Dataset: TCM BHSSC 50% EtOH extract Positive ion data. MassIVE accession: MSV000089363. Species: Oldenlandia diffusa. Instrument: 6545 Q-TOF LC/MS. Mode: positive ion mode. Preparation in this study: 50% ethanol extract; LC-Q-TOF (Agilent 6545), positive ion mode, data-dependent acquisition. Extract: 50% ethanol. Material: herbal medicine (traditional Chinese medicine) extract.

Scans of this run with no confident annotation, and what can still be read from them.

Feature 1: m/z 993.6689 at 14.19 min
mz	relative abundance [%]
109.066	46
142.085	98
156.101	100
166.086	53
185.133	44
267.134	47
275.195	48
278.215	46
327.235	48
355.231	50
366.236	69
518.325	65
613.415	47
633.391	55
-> Small ions: 156.101 C8H14NO2+, 142.085 C7H12NO2+.

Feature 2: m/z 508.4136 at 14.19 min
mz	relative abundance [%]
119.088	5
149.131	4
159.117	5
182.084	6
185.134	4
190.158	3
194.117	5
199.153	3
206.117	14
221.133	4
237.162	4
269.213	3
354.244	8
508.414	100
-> Small ions: 149.131 C11H17+.

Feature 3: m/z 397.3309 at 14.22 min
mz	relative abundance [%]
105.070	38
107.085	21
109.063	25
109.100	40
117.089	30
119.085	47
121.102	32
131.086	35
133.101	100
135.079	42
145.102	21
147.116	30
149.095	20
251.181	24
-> Ion formula probably C24H45O4+.
Peak formulas, by exact mass: 107.085 = C8H11+; 109.100 = C8H13+; 119.085 = C9H11+; 135.079 = C9H11O+; 147.116 = C11H15+; 149.095 = C10H13O+

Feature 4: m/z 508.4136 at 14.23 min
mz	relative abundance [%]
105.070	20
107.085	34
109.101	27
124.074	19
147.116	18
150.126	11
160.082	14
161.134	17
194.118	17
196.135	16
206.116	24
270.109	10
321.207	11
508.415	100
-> Tentative formulas, best first: C34H54NO2+ 0.60. If C34H54NO2+: assigned ions: 206.116 C12H16NO2+, 150.126 C10H16N+, 147.116 C11H15+, 124.074 C7H10NO+, 109.101 C8H13+, 107.085 C8H11+, 105.070 C8H9+.

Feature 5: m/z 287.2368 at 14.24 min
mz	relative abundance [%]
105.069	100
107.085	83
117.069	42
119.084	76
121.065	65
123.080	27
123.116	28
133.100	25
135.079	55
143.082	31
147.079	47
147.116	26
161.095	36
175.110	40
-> Ion C20H31O+, likely [M+H]+ of C20H30O; structure open.
Peak formulas, by exact mass: 105.069 = C8H9+ loss of C12H22O; 107.085 = C8H11+ loss of C12H20O; 117.069 = C9H9+ loss of C11H22O; 119.084 = C9H11+ loss of C11H20O; 121.065 = C8H9O+ loss of C12H22; 123.080 = C8H11O+ loss of C12H20; 123.116 = C9H15+ loss of C11H16O; 135.079 = C9H11O+ loss of C11H20; 147.079 = C10H11O+ loss of C10H20; 147.116 = C11H15+ loss of C9H16O; 161.095 = C11H13O+ loss of C9H18; 175.110 = C12H15O+ loss of C8H16

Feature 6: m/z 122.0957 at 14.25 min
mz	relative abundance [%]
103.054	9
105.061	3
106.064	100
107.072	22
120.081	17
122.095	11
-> Tentatively N,N-Dimethylaniline, CN(C)c1ccccc1 (C8H11N, [M+H]+). Likely class: Pyridines and derivatives.
Candidates for C8H11N [M+H]+, with the chance of each: 0.58 N,N-Dimethylaniline, CN(C)c1ccccc1; 0.05 2,4,6-Trimethylpyridine, Cc1cc(C)nc(C)c1; 0.37 none of these
Peak formulas, by exact mass: 106.064 = C7H8N+ loss of CH4; 107.072 = C7H9N+•; 122.095 = C8H12N+ (precursor)

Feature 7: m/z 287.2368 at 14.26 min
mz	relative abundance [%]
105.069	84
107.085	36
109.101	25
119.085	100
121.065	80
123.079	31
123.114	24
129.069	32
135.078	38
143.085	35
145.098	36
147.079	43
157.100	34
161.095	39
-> Ion C20H31O+, likely [M+H]+ of C20H30O; structure open.
Peak formulas, by exact mass: 105.069 = C8H9+ loss of C12H22O; 107.085 = C8H11+ loss of C12H20O; 109.101 = C8H13+ loss of C12H18O; 119.085 = C9H11+ loss of C11H20O; 121.065 = C8H9O+ loss of C12H22; 129.069 = C10H9+ loss of C10H22O; 143.085 = C11H11+ loss of C9H20O; 147.079 = C10H11O+ loss of C10H20; 157.100 = C12H13+ loss of C8H18O; 161.095 = C11H13O+ loss of C9H18

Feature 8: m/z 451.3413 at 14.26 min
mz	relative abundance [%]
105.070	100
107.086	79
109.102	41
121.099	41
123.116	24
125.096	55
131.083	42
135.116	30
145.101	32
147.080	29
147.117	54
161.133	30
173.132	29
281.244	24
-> Ion formula probably C27H47O5+.
Peak formulas, by exact mass: 105.070 = C8H9+; 107.086 = C8H11+; 123.116 = C9H15+; 125.096 = C8H13O+; 135.116 = C10H15+; 145.101 = C11H13+; 147.080 = C10H11O+; 147.117 = C11H15+; 173.132 = C13H17+

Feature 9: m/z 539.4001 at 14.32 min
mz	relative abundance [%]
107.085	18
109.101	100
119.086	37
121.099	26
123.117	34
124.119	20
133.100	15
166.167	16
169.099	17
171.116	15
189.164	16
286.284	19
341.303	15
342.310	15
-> Small ions: 171.116 C13H15+, 123.117 C9H15+, 109.101 C8H13+, 107.085 C8H11+.

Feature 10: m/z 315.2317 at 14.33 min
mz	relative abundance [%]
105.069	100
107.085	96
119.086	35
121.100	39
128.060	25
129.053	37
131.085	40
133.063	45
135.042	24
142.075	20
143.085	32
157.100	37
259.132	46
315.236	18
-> Ion formula probably C21H31O2+.
Peak formulas, by exact mass: 105.069 = C8H9+; 107.085 = C8H11+; 119.086 = C9H11+ loss of C12H20O2; 128.060 = C10H8+•; 131.085 = C10H11+ loss of C11H20O2; 133.063 = C9H9O+ loss of C12H22O; 143.085 = C11H11+ loss of C10H20O2; 157.100 = C12H13+ loss of C9H18O2

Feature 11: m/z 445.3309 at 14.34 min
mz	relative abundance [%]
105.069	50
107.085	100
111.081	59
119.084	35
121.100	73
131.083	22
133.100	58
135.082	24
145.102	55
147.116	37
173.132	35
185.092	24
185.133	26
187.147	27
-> Ion formula probably C28H45O4+.
Peak formulas, by exact mass: 105.069 = C8H9+; 107.085 = C8H11+; 119.084 = C9H11+; 147.116 = C11H15+; 173.132 = C13H17+; 187.147 = C14H19+

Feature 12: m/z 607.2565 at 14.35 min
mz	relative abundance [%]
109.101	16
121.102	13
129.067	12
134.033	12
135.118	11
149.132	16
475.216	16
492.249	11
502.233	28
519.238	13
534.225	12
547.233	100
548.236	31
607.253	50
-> Losses from the precursor: C2H4O2 to 547.233. Small ions: 149.132 C11H17+, 109.101 C8H13+.

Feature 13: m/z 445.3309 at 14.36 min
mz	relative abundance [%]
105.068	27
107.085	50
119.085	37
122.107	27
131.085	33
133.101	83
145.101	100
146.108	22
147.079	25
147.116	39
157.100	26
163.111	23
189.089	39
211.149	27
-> Ion formula probably C28H45O4+.
Peak formulas, by exact mass: 105.068 = C8H9+; 107.085 = C8H11+; 119.085 = C9H11+; 131.085 = C10H11+; 145.101 = C11H13+; 146.108 = C11H14+•; 147.079 = C10H11O+; 147.116 = C11H15+; 157.100 = C12H13+; 163.111 = C11H15O+

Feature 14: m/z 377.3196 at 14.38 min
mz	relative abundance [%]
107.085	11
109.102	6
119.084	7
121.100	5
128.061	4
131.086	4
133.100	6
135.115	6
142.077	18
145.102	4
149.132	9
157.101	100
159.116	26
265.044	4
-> Ion formula probably C28H41+.
Peak formulas, by exact mass: 107.085 = C8H11+; 109.102 = C8H13+; 119.084 = C9H11+; 142.077 = C11H10+•; 149.132 = C11H17+; 157.101 = C12H13+; 159.116 = C12H15+

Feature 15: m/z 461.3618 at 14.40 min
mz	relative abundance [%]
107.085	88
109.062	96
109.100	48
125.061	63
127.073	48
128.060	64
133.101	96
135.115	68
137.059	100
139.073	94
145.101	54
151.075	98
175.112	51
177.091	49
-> Ion formula C29H49O4+; adduct and structure open. Some main peaks are unassigned, so the spectrum may be mixed.

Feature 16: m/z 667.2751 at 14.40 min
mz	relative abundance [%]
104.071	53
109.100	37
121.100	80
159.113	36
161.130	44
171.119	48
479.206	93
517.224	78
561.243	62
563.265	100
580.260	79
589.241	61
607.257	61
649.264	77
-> Losses from the precursor: H2O to 649.264. Small ions: 109.100 C8H13+, 104.071 C4H10NO2+. Tentative formulas, best first: C32H44N4NaO8S+ 0.21.

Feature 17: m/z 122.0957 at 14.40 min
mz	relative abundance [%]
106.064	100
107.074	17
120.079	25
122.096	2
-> Tentatively N,N-Dimethylaniline, CN(C)c1ccccc1 (C8H11N, [M+H]+). Likely class: Pyridines and derivatives.
Candidates for C8H11N [M+H]+, with the chance of each: 0.58 N,N-Dimethylaniline, CN(C)c1ccccc1; 0.05 2,4,6-Trimethylpyridine, Cc1cc(C)nc(C)c1; 0.37 none of these
Peak formulas, by exact mass: 106.064 = C7H8N+ loss of CH4; 122.096 = C8H12N+ (precursor)

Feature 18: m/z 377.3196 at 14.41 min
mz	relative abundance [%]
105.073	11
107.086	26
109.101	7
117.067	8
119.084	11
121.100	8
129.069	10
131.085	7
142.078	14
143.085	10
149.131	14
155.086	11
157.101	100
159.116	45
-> Ion formula probably C28H41+.
Peak formulas, by exact mass: 107.086 = C8H11+; 109.101 = C8H13+; 129.069 = C10H9+; 131.085 = C10H11+; 142.078 = C11H10+•; 143.085 = C11H11+; 149.131 = C11H17+; 155.086 = C12H11+; 157.101 = C12H13+; 159.116 = C12H15+

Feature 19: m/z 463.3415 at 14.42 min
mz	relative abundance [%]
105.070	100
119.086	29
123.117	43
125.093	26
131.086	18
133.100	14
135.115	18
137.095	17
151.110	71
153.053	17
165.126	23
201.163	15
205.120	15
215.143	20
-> Ion formula probably C28H47O5+.
Peak formulas, by exact mass: 105.070 = C8H9+; 119.086 = C9H11+; 123.117 = C9H15+; 137.095 = C9H13O+; 151.110 = C10H15O+; 153.053 = C8H9O3+; 165.126 = C11H17O+; 201.163 = C15H21+

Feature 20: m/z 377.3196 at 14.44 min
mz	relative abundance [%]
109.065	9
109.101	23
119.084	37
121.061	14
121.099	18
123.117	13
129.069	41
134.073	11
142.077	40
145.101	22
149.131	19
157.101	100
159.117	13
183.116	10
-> Ion formula probably C28H41+. This scan alone may not settle the call.
Peak formulas, by exact mass: 109.101 = C8H13+; 119.084 = C9H11+; 123.117 = C9H15+; 129.069 = C10H9+; 142.077 = C11H10+•; 145.101 = C11H13+; 149.131 = C11H17+; 157.101 = C12H13+; 183.116 = C14H15+ loss of C14H26

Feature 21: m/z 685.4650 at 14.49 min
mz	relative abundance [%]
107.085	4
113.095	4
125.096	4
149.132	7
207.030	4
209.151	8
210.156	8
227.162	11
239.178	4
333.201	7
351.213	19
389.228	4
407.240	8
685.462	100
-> Small ions: 149.132 C11H17+, 125.096 C8H13O+, 107.085 C8H11+.

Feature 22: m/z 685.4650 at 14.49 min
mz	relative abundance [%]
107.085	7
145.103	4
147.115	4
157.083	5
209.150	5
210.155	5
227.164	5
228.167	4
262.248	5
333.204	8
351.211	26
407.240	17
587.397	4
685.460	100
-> Small ions: 107.085 C8H11+.

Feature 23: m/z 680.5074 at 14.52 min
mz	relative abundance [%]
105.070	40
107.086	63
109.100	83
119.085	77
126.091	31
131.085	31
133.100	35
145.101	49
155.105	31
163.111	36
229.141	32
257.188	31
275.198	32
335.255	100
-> Small ions: 163.111 C11H15O+, 131.085 C10H11+, 126.091 C7H12NO+, 119.085 C9H11+, 109.100 C8H13+, 105.070 C8H9+.

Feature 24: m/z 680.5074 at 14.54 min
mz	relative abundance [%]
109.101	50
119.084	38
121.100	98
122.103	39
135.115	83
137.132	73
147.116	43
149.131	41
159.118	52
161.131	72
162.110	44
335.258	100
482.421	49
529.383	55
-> Ion formula probably C39H70NO8+.
Peak formulas, by exact mass: 109.101 = C8H13+; 119.084 = C9H11+; 137.132 = C10H17+; 147.116 = C11H15+; 149.131 = C11H17+; 161.131 = C12H17+; 335.258 = C24H33N+•

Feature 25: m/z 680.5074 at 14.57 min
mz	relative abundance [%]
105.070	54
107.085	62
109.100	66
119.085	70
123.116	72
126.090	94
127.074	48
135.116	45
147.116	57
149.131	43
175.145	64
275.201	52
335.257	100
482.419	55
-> Ion formula probably C39H70NO8+.
Peak formulas, by exact mass: 105.070 = C8H9+; 107.085 = C8H11+; 109.100 = C8H13+; 119.085 = C9H11+; 123.116 = C9H15+; 126.090 = C7H12NO+; 135.116 = C10H15+; 147.116 = C11H15+; 149.131 = C11H17+; 335.257 = C21H35O3+; 482.419 = C29H56NO4+ loss of C10H14O4

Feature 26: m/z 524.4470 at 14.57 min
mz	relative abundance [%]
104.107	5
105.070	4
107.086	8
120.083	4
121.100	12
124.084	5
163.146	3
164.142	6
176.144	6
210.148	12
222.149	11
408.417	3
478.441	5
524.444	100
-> Losses from the precursor: CH2O2 to 478.441. Small ions: 164.142 C11H18N+, 107.086 C8H11+.

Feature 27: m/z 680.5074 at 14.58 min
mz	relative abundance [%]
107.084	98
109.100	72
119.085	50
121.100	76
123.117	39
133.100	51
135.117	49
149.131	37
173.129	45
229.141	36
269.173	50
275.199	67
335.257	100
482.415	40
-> Small ions: 149.131 C11H17+, 123.117 C9H15+, 119.085 C9H11+.

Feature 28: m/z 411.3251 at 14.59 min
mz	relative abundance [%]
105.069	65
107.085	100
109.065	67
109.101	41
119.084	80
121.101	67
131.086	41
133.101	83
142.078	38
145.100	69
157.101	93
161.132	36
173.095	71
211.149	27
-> Ion formula probably C28H43O2+.
Peak formulas, by exact mass: 105.069 = C8H9+; 107.085 = C8H11+; 109.065 = C7H9O+; 109.101 = C8H13+; 119.084 = C9H11+; 142.078 = C11H10+•; 145.100 = C11H13+; 157.101 = C12H13+; 161.132 = C12H17+; 173.095 = C12H13O+

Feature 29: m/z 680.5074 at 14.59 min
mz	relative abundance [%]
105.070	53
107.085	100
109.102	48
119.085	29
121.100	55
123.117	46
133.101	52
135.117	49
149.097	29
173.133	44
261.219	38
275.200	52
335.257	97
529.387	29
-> Small ions: 119.085 C9H11+, 107.085 C8H11+, 105.070 C8H9+.
